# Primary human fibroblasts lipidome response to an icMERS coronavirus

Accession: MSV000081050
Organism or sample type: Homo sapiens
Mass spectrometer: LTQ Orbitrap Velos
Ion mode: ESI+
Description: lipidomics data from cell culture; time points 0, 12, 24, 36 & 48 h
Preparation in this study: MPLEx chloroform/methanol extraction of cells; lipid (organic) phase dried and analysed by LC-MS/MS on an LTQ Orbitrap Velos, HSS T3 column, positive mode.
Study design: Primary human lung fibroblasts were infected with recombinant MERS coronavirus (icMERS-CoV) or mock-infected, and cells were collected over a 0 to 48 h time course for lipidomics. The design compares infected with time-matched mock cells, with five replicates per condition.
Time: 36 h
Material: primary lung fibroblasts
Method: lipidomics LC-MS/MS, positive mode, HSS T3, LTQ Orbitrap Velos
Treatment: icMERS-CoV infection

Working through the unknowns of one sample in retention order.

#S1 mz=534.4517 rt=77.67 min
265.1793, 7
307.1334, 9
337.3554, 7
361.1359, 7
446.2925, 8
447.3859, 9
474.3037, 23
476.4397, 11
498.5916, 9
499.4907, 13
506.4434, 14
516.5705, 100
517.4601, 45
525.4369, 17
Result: Best ion formula, uncertain: C33H60NO4+. This scan alone may not settle the call.

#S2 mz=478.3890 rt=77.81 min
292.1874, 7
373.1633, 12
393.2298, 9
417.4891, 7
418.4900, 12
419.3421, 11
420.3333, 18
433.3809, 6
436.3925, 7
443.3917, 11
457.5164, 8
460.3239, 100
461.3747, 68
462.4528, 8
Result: Best ion formula, uncertain: C29H52NO4+. This scan alone may not settle the call. Much of the strong signal is not assigned to this ion.

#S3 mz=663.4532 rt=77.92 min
439.2024, 5 [C26H32O4P+]
495.2654, 62 [C30H40O4P+]
551.3286, 100 [C34H48O4P+]
607.3905, 54 [C38H56O4P+]
663.4540, 11 [C42H64O4P+ precursor]
Result: [M+H]+ of C42H63O4P, probably Tris(2,4-di-tert-butylphenyl)phosphate, CC(C)(C)c1ccc(OP(=O)(Oc2ccc(C(C)(C)C)cc2C(C)(C)C)Oc2ccc(C(C)(C)C)cc2C(C)(C)C)c(C(C)(C)C)c1. Class: Organic phosphoric acids and derivatives. (p = 0.80).
Chance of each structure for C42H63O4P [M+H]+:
Tris(2,4-di-tert-butylphenyl)phosphate, CC(C)(C)c1ccc(OP(=O)(Oc2ccc(C(C)(C)C)cc2C(C)(C)C)Oc2ccc(C(C)(C)C)cc2C(C)(C)C)c(C(C)(C)C)c1: 0.80
tris(3,5-ditert-butylphenyl) phosphate, CC(C)(C)c1cc(OP(=O)(Oc2cc(C(C)(C)C)cc(C(C)(C)C)c2)Oc2cc(C(C)(C)C)cc(C(C)(C)C)c2)cc(C(C)(C)C)c1: 0.04
not listed: 0.16

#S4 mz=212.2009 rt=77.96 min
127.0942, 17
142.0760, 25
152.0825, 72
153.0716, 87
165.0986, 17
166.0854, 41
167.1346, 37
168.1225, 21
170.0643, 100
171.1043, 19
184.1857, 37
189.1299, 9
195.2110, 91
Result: Best ion formula, uncertain: C13H26NO+. Much of the strong signal is not assigned to this ion.

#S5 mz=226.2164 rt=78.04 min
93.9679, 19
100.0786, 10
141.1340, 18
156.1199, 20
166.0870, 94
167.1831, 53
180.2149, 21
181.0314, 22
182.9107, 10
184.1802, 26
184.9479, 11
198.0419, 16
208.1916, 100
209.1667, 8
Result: The ion is C14H28NO+. This scan alone may not settle the call. Much of the strong signal is not assigned to this ion.

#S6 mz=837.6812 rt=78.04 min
146.9817, 12 [C2H5NaO4P+]
654.6152, 100 [C42H81NNaO2+]
778.6075, 39 [C44H86NNaO6P+]
Result: Probably SM 42:1;O2, C47H95N2O6P, as [M+Na]+. (p = 0.83)

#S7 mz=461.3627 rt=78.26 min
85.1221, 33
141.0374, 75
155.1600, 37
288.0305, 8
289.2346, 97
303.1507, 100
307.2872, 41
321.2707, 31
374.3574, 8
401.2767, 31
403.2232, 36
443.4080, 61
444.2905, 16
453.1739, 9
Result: The ion is C29H49O4+. This scan alone may not settle the call. Much of the strong signal is not assigned to this ion.

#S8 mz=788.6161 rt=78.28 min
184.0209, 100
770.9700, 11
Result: Best ion formula, uncertain: C44H87NO8P+. This scan alone may not settle the call.
